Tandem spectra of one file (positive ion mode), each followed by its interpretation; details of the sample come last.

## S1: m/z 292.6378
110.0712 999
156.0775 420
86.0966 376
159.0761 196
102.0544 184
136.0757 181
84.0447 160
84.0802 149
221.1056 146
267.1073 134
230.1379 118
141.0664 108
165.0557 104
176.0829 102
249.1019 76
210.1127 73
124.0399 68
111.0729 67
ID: Low-mass fragments fit 86.0966 C5H12N+, 84.0447 C4H6NO+. Commonly read as 86.0966 (leucine or isoleucine immonium), 84.0447 (glutamate or glutamine fragment), though other structures fit. Observed at 0.6 min.

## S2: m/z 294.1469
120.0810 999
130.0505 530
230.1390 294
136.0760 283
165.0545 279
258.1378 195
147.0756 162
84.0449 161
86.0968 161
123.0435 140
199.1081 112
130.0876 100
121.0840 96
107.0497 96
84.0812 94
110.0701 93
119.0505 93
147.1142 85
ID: Formula candidates: C12H25NO5P+ (57% of fragment height). Top candidate: [M+H]+ of C12H24NO5P. Assuming C12H25NO5P+: assigned ions: 136.0760 C8H10NO+, 123.0435 C7H7O2+, 120.0810 C8H10N+, 107.0497 C7H7O+, 86.0968 C5H12N+, 84.0812 C5H10N+, 84.0449 C4H6NO+. Observed at 0.6 min.

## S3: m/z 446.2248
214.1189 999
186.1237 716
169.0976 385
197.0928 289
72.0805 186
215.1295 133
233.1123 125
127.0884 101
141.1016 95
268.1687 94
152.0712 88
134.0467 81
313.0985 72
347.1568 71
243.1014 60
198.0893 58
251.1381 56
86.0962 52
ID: Low-mass fragments fit 169.0976 C8H13N2O2+, 152.0712 C8H10NO2+, 134.0467 C5H4N5+, 86.0962 C5H12N+, 72.0805 C4H10N+. Formula candidates: C18H32N5O8+ (85% of fragment height). Observed at 1.4 min.

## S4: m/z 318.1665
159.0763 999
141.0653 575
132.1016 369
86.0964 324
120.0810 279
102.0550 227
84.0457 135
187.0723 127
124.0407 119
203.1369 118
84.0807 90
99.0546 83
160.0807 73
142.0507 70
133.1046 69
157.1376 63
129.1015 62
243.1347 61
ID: Tentatively Gly-Glu-Leu, CC(C)CC(NC(=O)C(CCC(=O)O)NC(=O)CN)C(=O)O or a related isomer (C13H23N3O6, [M+H]+). Confidence 0.51. Observed at 1.4 min.
Peak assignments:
84.0807 C5H10N+
86.0964 C5H12N+
99.0546 C4H7N2O+
102.0550 C4H8NO2+
120.0810 C8H10N+
129.1015 C6H13N2O+
132.1016 C6H14NO2+
141.0653 C6H9N2O2+
142.0507 C6H8NO3+
159.0763 C6H11N2O3+
187.0723 C7H11N2O4+
243.1347 C11H19N2O4+
Structure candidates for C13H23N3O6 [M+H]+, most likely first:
Gly-Glu-Leu, CC(C)CC(NC(=O)C(CCC(=O)O)NC(=O)CN)C(=O)O 33%
Gly-Glu-Ile, CCC(C)C(NC(=O)C(CCC(=O)O)NC(=O)CN)C(=O)O 9%
none of these 58%

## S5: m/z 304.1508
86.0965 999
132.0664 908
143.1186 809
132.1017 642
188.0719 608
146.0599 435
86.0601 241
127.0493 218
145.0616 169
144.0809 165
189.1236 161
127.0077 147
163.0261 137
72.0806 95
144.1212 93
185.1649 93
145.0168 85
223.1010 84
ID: Tentative composition C12H22N3O6+. Confidence 0.56. Observed at 1.5 min.
Peak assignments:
72.0806 C4H10N+
86.0601 C4H8NO+
86.0965 C5H12N+
127.0493 C5H7N2O2+
132.0664 C5H10NO3+
132.1017 C6H14NO2+
143.1186 C7H15N2O+
144.0809 C10H10N+
145.0616 C5H9N2O3+
146.0599 C9H8NO+
163.0261 C8H5NO3+•
185.1649 C10H21N2O+
189.1236 C8H17N2O3+
Structure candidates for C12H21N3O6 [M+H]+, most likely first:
Gly-Asp-Leu, CC(C)CC(NC(=O)C(CC(=O)O)NC(=O)CN)C(=O)O 16%
Asp-Gly-Ile, CCC(C)C(NC(=O)CNC(=O)C(N)CC(=O)O)C(=O)O 7%
Asp-Gly-Leu, CC(C)CC(NC(=O)CNC(=O)C(N)CC(=O)O)C(=O)O 7%
Gly-Leu-Asp, CC(C)CC(NC(=O)CN)C(=O)NC(CC(=O)O)C(=O)O 5%
Gly-Asp-Ile, CCC(C)C(NC(=O)C(CC(=O)O)NC(=O)CN)C(=O)O 5%
none of these 60%

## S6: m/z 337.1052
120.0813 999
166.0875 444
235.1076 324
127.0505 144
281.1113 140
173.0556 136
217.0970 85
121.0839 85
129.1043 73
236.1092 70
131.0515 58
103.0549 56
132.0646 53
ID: Low-mass fragments fit 173.0556 C6H9N2O4+, 127.0505 C5H7N2O2+, 120.0813 C8H10N+. Commonly read as 120.0813 (phenylalanine immonium), though other structures fit. Observed at 1.9 min.

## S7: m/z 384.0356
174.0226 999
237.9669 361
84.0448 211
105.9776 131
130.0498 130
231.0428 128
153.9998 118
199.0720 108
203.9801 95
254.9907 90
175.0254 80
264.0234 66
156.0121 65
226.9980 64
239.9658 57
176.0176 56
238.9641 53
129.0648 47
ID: Tentative composition C11H18N3O6S3+. Confidence 0.69. Observed at 2.1 min.
Peak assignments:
84.0448 C4H6NO+
130.0498 C5H8NO3+
153.9998 C3H8NO2S2+
156.0121 C6H6NO2S+
174.0226 C6H8NO3S+
176.0176 C9H6NOS+
199.0720 C8H11N2O4+
226.9980 C5H11N2O2S3+
231.0428 C8H11N2O4S+
237.9669 C6H8NO3S3+
Structure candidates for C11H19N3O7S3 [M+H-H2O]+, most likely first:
NC(CCC(=O)NC(CSSSCC(N)C(=O)O)C(=O)O)C(=O)O (in silico) 9%
NC(CSSSCC(N)C(=O)NC(CCC(=O)O)C(=O)O)C(=O)O (in silico) 8%
none of these 83%

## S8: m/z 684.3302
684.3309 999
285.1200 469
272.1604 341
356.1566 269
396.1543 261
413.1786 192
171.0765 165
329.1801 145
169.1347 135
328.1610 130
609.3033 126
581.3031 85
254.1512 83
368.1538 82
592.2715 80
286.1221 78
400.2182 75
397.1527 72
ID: Low-mass fragments fit 171.0765 C7H11N2O3+. Observed at 2.2 min.

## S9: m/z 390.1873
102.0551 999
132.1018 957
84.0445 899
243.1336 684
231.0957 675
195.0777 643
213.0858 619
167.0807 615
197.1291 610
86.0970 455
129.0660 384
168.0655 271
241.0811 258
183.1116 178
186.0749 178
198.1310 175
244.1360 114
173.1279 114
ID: Tentatively Glu-Glu-Ile, CCC(C)C(NC(=O)C(CCC(=O)O)NC(=O)C(N)CCC(=O)O)C(=O)O or a related isomer (C16H27N3O8, [M+H]+). Confidence 0.52. Observed at 2.2 min.
Peak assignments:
84.0445 C4H6NO+
86.0970 C5H12N+
102.0551 C4H8NO2+
129.0660 C5H9N2O2+
132.1018 C6H14NO2+
167.0807 C8H11N2O2+
168.0655 C8H10NO3+
173.1279 C8H17N2O2+
197.1291 C10H17N2O2+
243.1336 C11H19N2O4+
Structure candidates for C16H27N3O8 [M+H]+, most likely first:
Glu-Glu-Leu, CC(C)CC(NC(=O)C(CCC(=O)O)NC(=O)C(N)CCC(=O)O)C(=O)O 30%
Glu-Glu-Ile, CCC(C)C(NC(=O)C(CCC(=O)O)NC(=O)C(N)CCC(=O)O)C(=O)O 8%
none of these 62%

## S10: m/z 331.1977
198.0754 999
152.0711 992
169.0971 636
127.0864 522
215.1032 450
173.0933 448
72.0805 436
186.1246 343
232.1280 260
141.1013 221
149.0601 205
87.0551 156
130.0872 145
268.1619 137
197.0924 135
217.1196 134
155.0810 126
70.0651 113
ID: Tentatively Val-Asn-Val, CC(C)C(N)C(=O)NC(CC(N)=O)C(=O)NC(C(=O)O)C(C)C or a related isomer (C14H26N4O5, [M+H]+). Class: Polypeptides. Confidence 0.51. Observed at 2.3 min.
Peak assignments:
70.0651 C4H8N+
72.0805 C4H10N+
87.0551 C3H7N2O+
127.0864 C6H11N2O+
130.0872 C6H12NO2+
149.0601 C9H9O2+
152.0711 C8H10NO2+
155.0810 C7H11N2O2+
169.0971 C8H13N2O2+
186.1246 C8H16N3O2+
197.0924 C9H13N2O3+
198.0754 C9H12NO4+
215.1032 C9H15N2O4+
Structure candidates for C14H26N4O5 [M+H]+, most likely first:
Val-Asn-Val, CC(C)C(N)C(=O)NC(CC(N)=O)C(=O)NC(C(=O)O)C(C)C 36%
none of these 64%

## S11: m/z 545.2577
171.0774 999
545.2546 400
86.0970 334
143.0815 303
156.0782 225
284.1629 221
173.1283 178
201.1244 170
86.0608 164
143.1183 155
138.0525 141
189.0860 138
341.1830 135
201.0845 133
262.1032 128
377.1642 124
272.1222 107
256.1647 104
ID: Tentative composition C22H37N6O10+. A better scan would help confirm this. Confidence 0.71. Observed at 2.4 min.
Peak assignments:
86.0608 C4H8NO+
86.0970 C5H12N+
143.0815 C6H11N2O2+
143.1183 C7H15N2O+
171.0774 C7H11N2O3+
173.1283 C8H17N2O2+
201.1244 C9H17N2O3+
256.1647 C10H20N6O2+•
262.1032 C9H16N3O6+
341.1830 C15H25N4O5+
377.1642 C9H25N6O10+
545.2546 precursor

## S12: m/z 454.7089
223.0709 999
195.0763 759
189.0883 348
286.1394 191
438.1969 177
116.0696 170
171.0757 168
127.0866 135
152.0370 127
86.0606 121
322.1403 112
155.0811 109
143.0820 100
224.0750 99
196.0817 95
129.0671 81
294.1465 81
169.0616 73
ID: Low-mass fragments fit 143.0820 C6H11N2O2+, 127.0866 C6H11N2O+, 86.0606 C4H8NO+. Observed at 2.4 min.

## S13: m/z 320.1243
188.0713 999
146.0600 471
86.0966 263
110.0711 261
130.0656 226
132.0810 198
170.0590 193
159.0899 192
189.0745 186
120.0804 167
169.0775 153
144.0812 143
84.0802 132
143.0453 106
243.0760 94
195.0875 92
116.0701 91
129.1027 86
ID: Tentatively aspartyltryptophan, NC(CC(=O)O)C(=O)NC(Cc1c[nH]c2ccccc12)C(=O)O or a related isomer (C15H17N3O5, [M+H]+). Class: Carboxylic acids and derivatives. Confidence 0.56. Observed at 2.6 min.
Peak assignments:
84.0802 C5H10N+
86.0966 C5H12N+
110.0711 C5H8N3+
116.0701 C5H10NO2+
120.0804 C8H10N+
129.1027 C6H13N2O+
130.0656 C9H8N+
132.0810 C9H10N+
143.0453 C5H7N2O3+
144.0812 C10H10N+
146.0600 C9H8NO+
188.0713 C11H10NO2+
243.0760 C13H11N2O3+
Structure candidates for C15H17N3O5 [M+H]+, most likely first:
aspartyltryptophan, NC(CC(=O)O)C(=O)NC(Cc1c[nH]c2ccccc12)C(=O)O 56%
NC(CC(=O)NC(Cc1c[nH]c2ccccc12)C(=O)O)C(=O)O 4%
none of these 40%

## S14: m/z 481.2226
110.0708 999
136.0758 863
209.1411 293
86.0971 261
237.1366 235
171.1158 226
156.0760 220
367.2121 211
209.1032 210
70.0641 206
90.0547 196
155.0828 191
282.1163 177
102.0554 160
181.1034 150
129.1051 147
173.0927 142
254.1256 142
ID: Low-mass fragments fit 173.0927 C7H13N2O3+, 136.0758 C8H10NO+, 102.0554 C4H8NO2+, 90.0547 C3H8NO2+. Commonly read as 136.0758 (tyrosine immonium), though other structures fit. Observed at 2.6 min.

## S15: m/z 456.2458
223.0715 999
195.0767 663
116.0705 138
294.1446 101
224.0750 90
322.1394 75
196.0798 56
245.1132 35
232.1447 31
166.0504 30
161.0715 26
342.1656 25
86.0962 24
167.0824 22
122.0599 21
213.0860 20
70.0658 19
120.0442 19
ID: Tentative composition C20H34N5O7+. This ion alone may not settle the call. Confidence 0.79. Observed at 2.7 min.
Peak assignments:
116.0705 C5H10NO2+
195.0767 C9H11N2O3+
223.0715 C10H11N2O4+
294.1446 C14H20N3O4+
322.1394 C15H20N3O5+

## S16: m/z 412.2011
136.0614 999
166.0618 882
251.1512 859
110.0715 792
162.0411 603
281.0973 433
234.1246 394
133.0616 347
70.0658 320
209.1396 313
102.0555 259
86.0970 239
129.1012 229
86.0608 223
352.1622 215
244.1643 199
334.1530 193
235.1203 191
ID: Precursor loses C6H6 to 334.1530. Low-mass fragments fit 162.0411 C6H4N5O+, 136.0614 C5H6N5+, 110.0715 C5H8N3+, 102.0555 C4H8NO2+. Commonly read as 136.0614 (protonated adenine), 110.0715 (histidine immonium), though other structures fit. Observed at 2.7 min.

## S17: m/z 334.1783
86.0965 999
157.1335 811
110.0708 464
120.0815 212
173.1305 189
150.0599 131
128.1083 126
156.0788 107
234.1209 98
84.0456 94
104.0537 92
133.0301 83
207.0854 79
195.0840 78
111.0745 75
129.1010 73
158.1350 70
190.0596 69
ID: Low-mass fragments fit 157.1335 C8H17N2O+, 86.0965 C5H12N+. Commonly read as 86.0965 (leucine or isoleucine immonium), though other structures fit. Observed at 2.8 min.

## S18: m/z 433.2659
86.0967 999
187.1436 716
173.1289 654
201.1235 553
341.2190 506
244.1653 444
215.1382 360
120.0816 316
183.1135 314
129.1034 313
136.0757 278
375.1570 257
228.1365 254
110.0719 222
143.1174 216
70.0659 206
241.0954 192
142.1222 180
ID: Tentative composition C19H37N4O7+. Confidence 0.54. Observed at 3.0 min.
Peak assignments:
70.0659 C4H8N+
86.0967 C5H12N+
110.0719 C5H8N3+
120.0816 C8H10N+
136.0757 C8H10NO+
142.1222 C8H16NO+
143.1174 C7H15N2O+
173.1289 C8H17N2O2+
183.1135 C9H15N2O2+
187.1436 C9H19N2O2+
201.1235 C9H17N2O3+
241.0954 C11H15NO5+•
244.1653 C11H22N3O3+
341.2190 C16H29N4O4+

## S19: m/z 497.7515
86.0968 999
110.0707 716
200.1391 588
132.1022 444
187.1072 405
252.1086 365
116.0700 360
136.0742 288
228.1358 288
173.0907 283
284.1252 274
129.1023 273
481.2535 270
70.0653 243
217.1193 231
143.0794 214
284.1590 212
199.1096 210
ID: Low-mass fragments fit 132.1022 C6H14NO2+, 129.1023 C6H13N2O+, 86.0968 C5H12N+, 70.0653 C4H8N+. Commonly read as 86.0968 (leucine or isoleucine immonium), 70.0653 (proline immonium), though other structures fit. Observed at 3.0 min.

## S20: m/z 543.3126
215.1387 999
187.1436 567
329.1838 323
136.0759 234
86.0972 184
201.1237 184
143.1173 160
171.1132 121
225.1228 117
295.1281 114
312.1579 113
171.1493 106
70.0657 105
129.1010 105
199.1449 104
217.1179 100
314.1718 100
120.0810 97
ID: Tentative composition C24H43N6O8+. A better scan would help confirm this. Confidence 0.67. Observed at 3.0 min.
Peak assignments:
70.0657 C4H8N+
86.0972 C5H12N+
120.0810 C8H10N+
136.0759 C8H10NO+
143.1173 C7H15N2O+
171.1132 C8H15N2O2+
171.1493 C9H19N2O+
187.1436 C9H19N2O2+
199.1449 C10H19N2O2+
201.1237 C9H17N2O3+
215.1387 C10H19N2O3+
217.1179 C9H17N2O4+
225.1228 C11H17N2O3+
295.1281 C12H17N5O4+•
312.1579 C16H24O6+•
314.1718 C14H24N3O5+
329.1838 C16H27NO6+•

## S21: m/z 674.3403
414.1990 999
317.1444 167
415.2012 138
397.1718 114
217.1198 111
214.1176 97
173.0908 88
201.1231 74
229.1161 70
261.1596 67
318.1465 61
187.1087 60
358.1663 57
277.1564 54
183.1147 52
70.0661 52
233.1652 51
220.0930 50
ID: Tentative composition C33H48N5O10+. Confidence 0.56. Observed at 3.1 min.
Peak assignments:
70.0661 C4H8N+
187.1087 C8H15N2O3+
201.1231 C9H17N2O3+
220.0930 C7H14N3O5+
233.1652 C14H21N2O+
261.1596 C15H21N2O2+
317.1444 C11H25O10+
397.1718 C17H25N4O7+
414.1990 C17H28N5O7+
Structure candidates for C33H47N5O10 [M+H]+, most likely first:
CC(C)CC(NC(=O)C(Cc1ccccc1)NC(=O)COCC(CO)NC(=O)C(N)Cc1ccc(O)cc1)C(=O)NC(C(=O)O)C(C)O 15%
none of these 85%

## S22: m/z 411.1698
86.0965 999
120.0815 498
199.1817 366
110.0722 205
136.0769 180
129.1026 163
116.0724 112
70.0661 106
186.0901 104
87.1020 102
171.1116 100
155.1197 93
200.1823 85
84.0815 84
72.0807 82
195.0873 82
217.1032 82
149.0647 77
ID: Tentatively Phe-Asn-Met, CSCCC(NC(=O)C(CC(N)=O)NC(=O)C(N)Cc1ccccc1)C(=O)O or a related isomer (C18H26N4O5S, [M+H]+). A better scan would help confirm this. Confidence 0.62. Observed at 3.1 min.
Peak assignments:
70.0661 C4H8N+
72.0807 C4H10N+
84.0815 C5H10N+
86.0965 C5H12N+
110.0722 C5H8N3+
120.0815 C8H10N+
129.1026 C6H13N2O+
186.0901 C10H10N4+•
195.0873 C8H11N4O2+
Structure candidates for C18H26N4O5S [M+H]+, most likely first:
Phe-Asn-Met, CSCCC(NC(=O)C(CC(N)=O)NC(=O)C(N)Cc1ccccc1)C(=O)O 62%
none of these 38%

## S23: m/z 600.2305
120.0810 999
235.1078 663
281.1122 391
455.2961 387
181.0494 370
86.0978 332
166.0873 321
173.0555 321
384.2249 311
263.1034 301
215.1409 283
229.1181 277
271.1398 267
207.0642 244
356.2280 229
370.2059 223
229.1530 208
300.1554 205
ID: Tentative composition C28H34N5O10+. Confidence 0.81. Observed at 3.4 min.
Peak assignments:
120.0810 C8H10N+
166.0873 C9H12NO2+
173.0555 C6H9N2O4+
181.0494 C9H9O4+
207.0642 C9H9N3O3+•
229.1181 C10H17N2O4+
235.1078 C12H15N2O3+
263.1034 C13H15N2O4+
281.1122 C11H15N5O4+•
300.1554 C13H22N3O5+
Structure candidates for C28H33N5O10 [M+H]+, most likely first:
NC(Cc1ccccc1)C(=O)NC(CC(=O)O)C(=O)NCC(=O)NC(CC(=O)O)C(=O)NC(Cc1ccccc1)C(=O)O (in silico) 12%
NC(Cc1ccccc1)C(=O)NCC(=O)NC(CC(=O)O)C(=O)NC(CC(=O)O)C(=O)NC(Cc1ccccc1)C(=O)O (in silico) 4%
none of these 84%

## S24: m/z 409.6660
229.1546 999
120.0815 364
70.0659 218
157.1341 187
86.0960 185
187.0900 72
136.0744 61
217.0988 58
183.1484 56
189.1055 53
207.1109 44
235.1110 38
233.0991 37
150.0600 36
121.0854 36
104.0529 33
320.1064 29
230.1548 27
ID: Low-mass fragments fit 157.1341 C8H17N2O+, 86.0960 C5H12N+. Commonly read as 86.0960 (leucine or isoleucine immonium), though other structures fit. Observed at 3.5 min.

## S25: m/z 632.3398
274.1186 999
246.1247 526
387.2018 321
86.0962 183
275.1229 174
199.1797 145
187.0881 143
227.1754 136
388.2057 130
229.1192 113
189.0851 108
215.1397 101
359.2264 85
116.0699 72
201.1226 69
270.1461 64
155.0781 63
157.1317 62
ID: Tentatively CCC(C)C(NC(=O)C(CC(C)C)NC(=O)C(Cc1c[nH]c2ccccc12)NC(=O)C(N)CO)C(=O)NC(CC(N)=O)C(=O)O or a related isomer (C30H45N7O8, [M+H]+). Confidence 0.52. Observed at 3.8 min.
Peak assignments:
86.0962 C5H12N+
116.0699 C5H10NO2+
215.1397 C10H19N2O3+
227.1754 C12H23N2O2+
246.1247 C13H16N3O2+
270.1461 C13H16N7+
274.1186 C14H16N3O3+
359.2264 C11H31N6O7+
Structure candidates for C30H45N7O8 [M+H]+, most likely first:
CCC(C)C(NC(=O)C(CC(C)C)NC(=O)C(Cc1c[nH]c2ccccc12)NC(=O)C(N)CO)C(=O)NC(CC(N)=O)C(=O)O 13%
CC(C)CC(NC(=O)C(CC(C)C)NC(=O)C(Cc1c[nH]c2ccccc12)NC(=O)C(N)CO)C(=O)NC(CC(N)=O)C(=O)O (in silico) 4%
none of these 83%

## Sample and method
Organism or sample type: Acinonyx jubatus
Instrument: maXis
Study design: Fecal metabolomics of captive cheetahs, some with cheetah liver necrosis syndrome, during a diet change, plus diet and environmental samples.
Health: healthy
Material: feces
Treatment: pre-transition diet
Data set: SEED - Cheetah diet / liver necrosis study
Keywords: cheetah, liver, diet, food, fecal
